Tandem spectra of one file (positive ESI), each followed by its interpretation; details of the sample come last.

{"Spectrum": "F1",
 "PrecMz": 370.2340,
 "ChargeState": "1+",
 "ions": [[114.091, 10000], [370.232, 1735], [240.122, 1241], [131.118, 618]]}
Tentative composition C18H32N3O5+. Estimated probability 0.57. Elutes at 138 s.
Assigned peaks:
  114.091 C6H12NO+
  131.118 C6H15N2O+
  240.122 C12H18NO4+
  370.232 C18H32N3O5+ (precursor)

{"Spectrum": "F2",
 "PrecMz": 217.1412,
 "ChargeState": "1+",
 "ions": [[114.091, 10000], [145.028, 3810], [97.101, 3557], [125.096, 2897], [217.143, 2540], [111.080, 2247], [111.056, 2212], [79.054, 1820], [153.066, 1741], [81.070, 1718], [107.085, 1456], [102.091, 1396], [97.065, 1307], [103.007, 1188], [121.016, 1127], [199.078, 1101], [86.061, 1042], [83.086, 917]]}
Not annotated. Elutes at 46 s.

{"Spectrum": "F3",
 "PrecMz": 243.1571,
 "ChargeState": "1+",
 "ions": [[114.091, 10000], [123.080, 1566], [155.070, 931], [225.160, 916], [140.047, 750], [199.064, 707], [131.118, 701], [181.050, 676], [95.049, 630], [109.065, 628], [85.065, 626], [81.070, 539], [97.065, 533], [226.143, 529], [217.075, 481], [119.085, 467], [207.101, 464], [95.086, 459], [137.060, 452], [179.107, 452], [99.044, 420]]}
Small ions: 155.070 C8H11O3+, 123.080 C8H11O+, 109.065 C7H9O+, 97.065 C6H9O+. Elutes at 91 s.

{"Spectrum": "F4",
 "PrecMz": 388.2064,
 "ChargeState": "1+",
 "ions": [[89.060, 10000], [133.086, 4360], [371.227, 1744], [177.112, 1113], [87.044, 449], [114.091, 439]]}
Small ions: 133.086 C6H13O3+, 89.060 C4H9O2+. Often a marker: 133.086 (polyethylene glycol unit), 89.060 (polyethylene glycol unit); isomers are possible. Elutes at 143 s.

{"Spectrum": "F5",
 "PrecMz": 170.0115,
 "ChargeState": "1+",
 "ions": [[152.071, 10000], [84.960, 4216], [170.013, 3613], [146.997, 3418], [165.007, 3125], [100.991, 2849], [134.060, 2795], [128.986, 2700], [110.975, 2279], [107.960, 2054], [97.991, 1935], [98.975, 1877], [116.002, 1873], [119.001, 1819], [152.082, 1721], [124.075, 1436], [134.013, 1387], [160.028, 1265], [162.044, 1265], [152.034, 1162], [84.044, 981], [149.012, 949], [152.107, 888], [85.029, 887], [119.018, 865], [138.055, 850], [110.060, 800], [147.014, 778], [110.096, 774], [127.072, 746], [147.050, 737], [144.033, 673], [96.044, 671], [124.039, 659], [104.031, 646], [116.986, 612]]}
Likely calcium adduct ion: CaC5H8NO3+. Estimated probability 0.83. Elutes at 23 s.

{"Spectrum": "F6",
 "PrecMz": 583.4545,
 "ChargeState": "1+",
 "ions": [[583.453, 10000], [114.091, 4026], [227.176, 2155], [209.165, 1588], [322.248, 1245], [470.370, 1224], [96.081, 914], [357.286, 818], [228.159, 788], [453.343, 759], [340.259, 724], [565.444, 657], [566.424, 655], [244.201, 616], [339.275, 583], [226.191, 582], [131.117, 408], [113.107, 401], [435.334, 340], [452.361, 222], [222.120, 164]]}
Ion C30H59N6O5+, likely [M+H]+ of C30H58N6O5; structure open. Estimated probability 0.72. Elutes at 155 s.
Assigned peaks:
  96.081 C6H10N+
  113.107 C6H13N2+
  114.091 C6H12NO+
  131.117 C6H15N2O+
  209.165 C12H21N2O+
  222.120 C6H16N5O4+
  226.191 C12H24N3O+
  227.176 C12H23N2O2+
  228.159 C12H22NO3+
  244.201 C12H26N3O2+
  322.248 C18H32N3O2+
  339.275 C18H35N4O2+
  340.259 C18H34N3O3+
  357.286 C18H37N4O3+
  435.334 C24H43N4O3+
  453.343 C24H45N4O4+
  470.370 C24H48N5O4+
  565.444 C30H57N6O4+ (loss of H2O)
  583.453 C30H59N6O5+ (precursor)

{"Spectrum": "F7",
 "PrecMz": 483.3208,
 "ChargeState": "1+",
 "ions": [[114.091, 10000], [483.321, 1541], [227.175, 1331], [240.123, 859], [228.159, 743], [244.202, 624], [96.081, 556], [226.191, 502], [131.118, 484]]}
Ranked ion formulas (unconfirmed): C22H48N2O7P+ (score 0.17, explains 86%). Small ions: 114.091 C6H12NO+, 96.081 C6H10N+. Elutes at 160 s.

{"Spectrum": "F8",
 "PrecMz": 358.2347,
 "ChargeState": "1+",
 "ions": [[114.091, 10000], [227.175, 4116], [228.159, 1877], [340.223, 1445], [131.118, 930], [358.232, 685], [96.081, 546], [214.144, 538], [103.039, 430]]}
Ion C17H32N3O5+, likely [M+H]+ of C17H31N3O5; structure open. Estimated probability 0.79. Elutes at 135 s.
Candidates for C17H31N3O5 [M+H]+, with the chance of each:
  NC(=O)CCCCCNC(=O)CCCCCNC(=O)CCCC(=O)O (in silico): 0.16
  not listed: 0.84
Assigned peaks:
  96.081 C6H10N+
  103.039 C4H7O3+
  114.091 C6H12NO+
  131.118 C6H15N2O+
  214.144 C11H20NO3+
  227.175 C12H23N2O2+
  228.159 C12H22NO3+
  340.223 C17H30N3O4+ (loss of H2O)
  358.232 C17H32N3O5+ (precursor)

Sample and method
Organism listed for the study: Homo sapiens
Acquired on: Q Exactive
Preparation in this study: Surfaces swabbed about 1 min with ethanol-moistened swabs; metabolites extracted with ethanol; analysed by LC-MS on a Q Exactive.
Run details: extract: ethanol; setting: house; material: surface swab
Dataset: Homechem LCMS data
Accession: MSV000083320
